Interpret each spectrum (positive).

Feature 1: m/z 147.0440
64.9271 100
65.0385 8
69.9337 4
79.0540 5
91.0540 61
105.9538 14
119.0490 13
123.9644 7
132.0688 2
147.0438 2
Ion formula C9H7O2+; adduct and structure open. A better scan would help confirm this. Some main peaks are unassigned, so the spectrum may be mixed. tR 5.3 min.

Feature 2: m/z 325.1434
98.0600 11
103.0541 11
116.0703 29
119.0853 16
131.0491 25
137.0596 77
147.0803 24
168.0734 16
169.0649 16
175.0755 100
Tentative composition C20H21O4+. Estimated probability 0.69. tR 5.3 min.
Peak formulas, by exact mass: 103.0541 C8H7+; 119.0853 C9H11+; 131.0491 C9H7O+; 137.0596 C8H9O2+; 147.0803 C10H11O+; 169.0649 C12H9O+; 175.0755 C11H11O2+

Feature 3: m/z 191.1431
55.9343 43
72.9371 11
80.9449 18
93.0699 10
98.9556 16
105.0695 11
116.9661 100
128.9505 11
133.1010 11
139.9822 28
Ion formula C13H19O+; adduct and structure open. A better scan would help confirm this. Some main peaks are unassigned, so the spectrum may be mixed. tR 5.8 min.

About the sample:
Sample origin: Piper
Instrument: Orbitrap ID-X
Preparation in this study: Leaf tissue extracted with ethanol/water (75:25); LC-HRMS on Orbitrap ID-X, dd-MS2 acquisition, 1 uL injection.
Sample: material: leaf; method: LC-HRMS Orbitrap ID-X, dd-MS2, 1 uL injection; extract: ethanol/water 75:25
Project: Piper Plants LC-HRMS Screening
Tags: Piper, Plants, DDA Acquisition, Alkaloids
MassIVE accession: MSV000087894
